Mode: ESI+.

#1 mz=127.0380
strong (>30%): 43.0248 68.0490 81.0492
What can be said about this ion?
Best ion formula, uncertain: C6H7O3+. May be an in-source fragment. Some main peaks are unassigned, so the spectrum may be mixed. Retention time: 479 s.

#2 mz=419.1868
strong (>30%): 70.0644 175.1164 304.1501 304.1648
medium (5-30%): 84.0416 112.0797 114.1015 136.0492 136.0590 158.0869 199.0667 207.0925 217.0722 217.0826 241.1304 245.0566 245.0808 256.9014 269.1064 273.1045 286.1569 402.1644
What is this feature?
Fragments with one fitting formula: 114.1015 C5H12N3+, 70.0644 C4H8N+. Retention time: 478 s.

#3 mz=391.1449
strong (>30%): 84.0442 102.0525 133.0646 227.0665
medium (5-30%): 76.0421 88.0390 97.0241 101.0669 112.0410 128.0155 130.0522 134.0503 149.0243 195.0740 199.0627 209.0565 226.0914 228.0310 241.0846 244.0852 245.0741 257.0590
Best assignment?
Fragments with one fitting formula: 88.0390 C3H6NO2+, 84.0442 C4H6NO+. Retention time: 477 s.

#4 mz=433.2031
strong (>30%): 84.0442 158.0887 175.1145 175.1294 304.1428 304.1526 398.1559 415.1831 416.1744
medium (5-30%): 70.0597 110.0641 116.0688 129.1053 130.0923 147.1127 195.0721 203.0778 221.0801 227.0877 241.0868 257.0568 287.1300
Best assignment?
Neutral losses: NH3 to 416.1744. Fragments with one fitting formula: 84.0442 C4H6NO+. Retention time: 479 s.

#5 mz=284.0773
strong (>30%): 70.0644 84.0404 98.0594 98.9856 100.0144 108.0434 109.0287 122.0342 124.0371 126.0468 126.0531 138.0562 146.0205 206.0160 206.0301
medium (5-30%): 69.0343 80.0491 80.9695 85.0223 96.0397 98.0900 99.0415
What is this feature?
Neutral losses: C6H6 to 206.0301. Fragments with one fitting formula: 70.0644 C4H8N+, 69.0343 C4H5O+. The spectrum may be mixed. Retention time: 479 s.

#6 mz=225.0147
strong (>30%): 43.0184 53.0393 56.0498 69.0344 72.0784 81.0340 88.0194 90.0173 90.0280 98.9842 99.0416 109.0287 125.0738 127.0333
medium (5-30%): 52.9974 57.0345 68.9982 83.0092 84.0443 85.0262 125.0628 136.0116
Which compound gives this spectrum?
Best ion formula, uncertain: C6H10O7P+. Another ion of the same compound would help confirm this. Some main peaks are unassigned, so the spectrum may be mixed. Retention time: 479 s.

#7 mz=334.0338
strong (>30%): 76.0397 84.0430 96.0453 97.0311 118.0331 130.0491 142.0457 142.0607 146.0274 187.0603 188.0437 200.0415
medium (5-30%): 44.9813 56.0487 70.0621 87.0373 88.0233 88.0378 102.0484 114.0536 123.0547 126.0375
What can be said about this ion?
Fragments with one fitting formula: 96.0453 C5H6NO+, 88.0378 C3H6NO2+, 76.0397 C2H6NO2+, 56.0487 C3H6N+. Formula candidates: C10H12N3O8S+ (score 0.40, explains 90%). The spectrum may be mixed. Retention time: 480 s.

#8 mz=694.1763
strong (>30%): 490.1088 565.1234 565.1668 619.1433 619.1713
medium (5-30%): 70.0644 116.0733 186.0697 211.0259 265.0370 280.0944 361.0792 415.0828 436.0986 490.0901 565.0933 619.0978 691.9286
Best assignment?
Neutral losses: C2H5NO2 to 619.1433. Fragments with one fitting formula: 70.0644 C4H8N+. The spectrum may be mixed. Retention time: 477 s.

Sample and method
Species: Homo sapiens
Mass spectrometer: ABI Sciex 6600 TripleTOF
Study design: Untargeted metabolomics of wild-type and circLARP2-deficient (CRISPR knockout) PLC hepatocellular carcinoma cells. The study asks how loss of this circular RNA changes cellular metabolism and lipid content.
Genotype: wild type
Strain: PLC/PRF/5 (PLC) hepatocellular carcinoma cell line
Material: Cultured cells
Run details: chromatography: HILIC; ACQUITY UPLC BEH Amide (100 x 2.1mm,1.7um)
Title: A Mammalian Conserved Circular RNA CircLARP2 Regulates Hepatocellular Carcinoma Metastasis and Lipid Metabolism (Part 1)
